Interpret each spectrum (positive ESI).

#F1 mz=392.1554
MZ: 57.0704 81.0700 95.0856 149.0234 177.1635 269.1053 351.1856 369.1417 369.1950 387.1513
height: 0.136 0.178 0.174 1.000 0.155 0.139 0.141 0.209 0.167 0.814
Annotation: Low-mass fragments fit 95.0856 C7H11+, 81.0700 C6H9+, 57.0704 C4H9+. No confident formula. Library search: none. Retention 5.5 min.

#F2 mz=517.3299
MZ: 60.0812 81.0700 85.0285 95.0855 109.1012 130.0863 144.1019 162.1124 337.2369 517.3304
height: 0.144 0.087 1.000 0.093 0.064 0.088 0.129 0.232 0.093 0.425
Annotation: Candidate ion formulas, none certain: C26H49N2O6S+, score 0.67. If C26H49N2O6S+: assigned ions: 337.2369 C20H33O4+, 162.1124 C7H16NO3+, 144.1019 C7H14NO2+, 130.0863 C6H12NO2+, 109.1012 C8H13+, 95.0855 C7H11+, 85.0285 C4H5O2+, 81.0700 C6H9+, 60.0812 C3H10N+. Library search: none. Retention 5.6 min.

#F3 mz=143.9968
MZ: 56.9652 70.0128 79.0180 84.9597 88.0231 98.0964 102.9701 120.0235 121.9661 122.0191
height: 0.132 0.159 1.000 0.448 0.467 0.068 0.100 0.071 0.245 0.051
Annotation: Low-mass fragments fit 79.0180 C5H3O+. No confident formula. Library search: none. Retention 5.6 min.

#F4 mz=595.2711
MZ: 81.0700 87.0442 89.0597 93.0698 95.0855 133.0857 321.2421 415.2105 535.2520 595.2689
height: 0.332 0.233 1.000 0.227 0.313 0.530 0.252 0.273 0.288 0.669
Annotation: Tentative composition C28H44NaO12+. Another ion of the same compound would help confirm this. Retention 5.6 min.
Assigned peaks: 81.0700 C6H9+; 87.0442 C4H7O2+; 89.0597 C4H9O2+; 93.0698 C7H9+; 95.0855 C7H11+; 321.2421 C20H33O3+; 415.2105 C22H32NaO6+ loss of C6H12O6; 535.2520 C26H40NaO10+ loss of C2H4O2; 595.2689 C28H44NaO12+ precursor

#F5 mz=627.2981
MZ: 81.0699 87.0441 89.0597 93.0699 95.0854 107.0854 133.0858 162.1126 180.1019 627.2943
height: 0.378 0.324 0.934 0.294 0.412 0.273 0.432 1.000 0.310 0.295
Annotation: Tentative composition C29H48NaO13+. Another ion of the same compound would help confirm this. Retention 5.6 min.
Assigned peaks: 81.0699 C6H9+; 87.0441 C4H7O2+; 89.0597 C4H9O2+; 93.0699 C7H9+; 95.0854 C7H11+; 107.0854 C8H11+; 627.2943 C29H48NaO13+ precursor

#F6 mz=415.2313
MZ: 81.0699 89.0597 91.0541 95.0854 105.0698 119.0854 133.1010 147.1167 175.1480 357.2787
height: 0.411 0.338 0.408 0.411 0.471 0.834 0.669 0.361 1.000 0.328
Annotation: Likely formula C21H34O8 ([M+H]+, ion C21H35O8+). Retention 5.6 min.
Possible structures for C21H34O8 [M+H]+ (probability): 0.11 CC(=O)OC(C)C=CC1=C(C)CC(OC2OC(CO)C(O)C(O)C2O)CC1(C)C (in silico); 0.89 other
Assigned peaks: 81.0699 C6H9+; 89.0597 C4H9O2+; 91.0541 C7H7+; 95.0854 C7H11+; 105.0698 C8H9+; 119.0854 C9H11+; 147.1167 C11H15+; 175.1480 C13H19+

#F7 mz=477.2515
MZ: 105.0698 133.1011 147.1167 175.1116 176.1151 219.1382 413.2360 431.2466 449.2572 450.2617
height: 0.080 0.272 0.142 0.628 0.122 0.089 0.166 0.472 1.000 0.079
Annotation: Neutral losses: CO to 449.2572, CH2O2 to 431.2466, CH2O2 + H2O to 413.2360. Low-mass fragments fit 147.1167 C11H15+, 105.0698 C8H9+. Candidate ion formulas, none certain: C26H38ClN2O4+, score 0.15; C25H38N2O5P+, score 0.14. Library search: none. Retention 5.6 min.

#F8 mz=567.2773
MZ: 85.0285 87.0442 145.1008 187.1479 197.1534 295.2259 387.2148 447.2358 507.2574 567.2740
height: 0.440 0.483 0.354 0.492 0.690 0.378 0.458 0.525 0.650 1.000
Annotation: Likely formula C27H44O11 ([M+Na]+, ion C27H44NaO11+). Another ion of the same compound would help confirm this. Retention 5.6 min.
Assigned peaks: 85.0285 C4H5O2+; 87.0442 C4H7O2+; 145.1008 C11H13+; 187.1479 C14H19+; 197.1534 C12H21O2+; 295.2259 C18H31O3+; 387.2148 C21H32NaO5+ loss of C6H12O6; 567.2740 C27H44NaO11+ precursor

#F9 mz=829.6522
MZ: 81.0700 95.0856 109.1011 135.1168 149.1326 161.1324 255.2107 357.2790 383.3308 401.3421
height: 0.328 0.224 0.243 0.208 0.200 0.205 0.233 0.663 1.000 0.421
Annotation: Low-mass fragments fit 161.1324 C12H17+, 149.1326 C11H17+, 135.1168 C10H15+, 109.1011 C8H13+, 95.0856 C7H11+, 81.0700 C6H9+. No confident formula. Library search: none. Retention 5.6 min.

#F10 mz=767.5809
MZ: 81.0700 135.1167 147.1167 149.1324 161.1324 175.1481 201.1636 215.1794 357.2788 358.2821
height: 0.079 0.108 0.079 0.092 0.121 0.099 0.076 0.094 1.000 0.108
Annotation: Tentatively CC(CCC(=O)OC1CCC2(C)C(CCC3C2CC(O)C2(C)C(C(C)CCC(=O)O)CCC32)C1)C1CCC2C3CCC4CC(O)CCC4(C)C3CC(O)C12C or a related isomer (C48H78O7, [M+H]+). Retention 5.6 min.
Assigned peaks: 81.0700 C6H9+; 135.1167 C10H15+; 147.1167 C11H15+; 149.1324 C11H17+; 161.1324 C12H17+; 175.1481 C13H19+; 201.1636 C15H21+; 215.1794 C16H23+; 357.2788 C24H37O2+

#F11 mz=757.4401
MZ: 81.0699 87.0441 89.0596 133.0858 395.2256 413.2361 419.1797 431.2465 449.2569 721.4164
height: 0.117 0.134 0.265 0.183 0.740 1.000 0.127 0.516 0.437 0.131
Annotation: Low-mass fragments fit 89.0596 C4H9O2+, 87.0441 C4H7O2+, 81.0699 C6H9+. No confident formula. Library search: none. Retention 5.7 min.

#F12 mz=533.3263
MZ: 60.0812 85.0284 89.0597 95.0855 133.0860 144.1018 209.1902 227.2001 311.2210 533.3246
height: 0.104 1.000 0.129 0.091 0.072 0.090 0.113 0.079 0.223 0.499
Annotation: Low-mass fragments fit 144.1018 C7H14NO2+, 95.0855 C7H11+, 89.0597 C4H9O2+, 85.0284 C4H5O2+, 60.0812 C3H10N+. Candidate ion formulas, none certain: C26H49N2O7S+, score 0.19. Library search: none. Retention 5.7 min.

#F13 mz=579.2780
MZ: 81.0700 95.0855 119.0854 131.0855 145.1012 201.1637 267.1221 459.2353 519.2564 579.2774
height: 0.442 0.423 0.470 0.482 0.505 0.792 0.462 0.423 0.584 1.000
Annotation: Tentative composition C28H44NaO11+. Retention 5.7 min.
Assigned peaks: 81.0700 C6H9+; 95.0855 C7H11+; 119.0854 C9H11+; 131.0855 C10H11+; 145.1012 C11H13+; 201.1637 C15H21+; 267.1221 C14H19O5+; 459.2353 C24H36NaO7+ loss of C4H8O4; 519.2564 C26H40NaO9+ loss of C2H4O2; 579.2774 C28H44NaO11+ precursor

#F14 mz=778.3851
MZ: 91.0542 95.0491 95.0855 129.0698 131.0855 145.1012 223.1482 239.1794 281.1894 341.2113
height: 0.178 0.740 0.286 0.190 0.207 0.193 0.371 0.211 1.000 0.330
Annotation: Tentative composition C36H60NO17+. Retention 5.7 min.
Assigned peaks: 91.0542 C7H7+; 95.0491 C6H7O+; 95.0855 C7H11+; 129.0698 C10H9+; 131.0855 C10H11+; 145.1012 C11H13+; 223.1482 C17H19+; 239.1794 C18H23+; 281.1894 C20H25O+; 341.2113 C22H29O3+

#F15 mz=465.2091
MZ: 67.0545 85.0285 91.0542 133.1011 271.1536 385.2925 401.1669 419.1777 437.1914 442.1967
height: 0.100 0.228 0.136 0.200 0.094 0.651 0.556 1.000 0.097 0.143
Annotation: Low-mass fragments fit 91.0542 C7H7+, 85.0285 C4H5O2+, 67.0545 C5H7+. No confident formula. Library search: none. Retention 5.7 min.

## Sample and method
Source: Homo sapiens
Acquired on: Q Exactive
Study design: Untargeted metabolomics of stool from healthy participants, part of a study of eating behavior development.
Material: stool
Clinical group: healthy
Extract: ethanol-water (9:1)
Method: C18 RP-UHPLC, Q Exactive, positive mode
Study: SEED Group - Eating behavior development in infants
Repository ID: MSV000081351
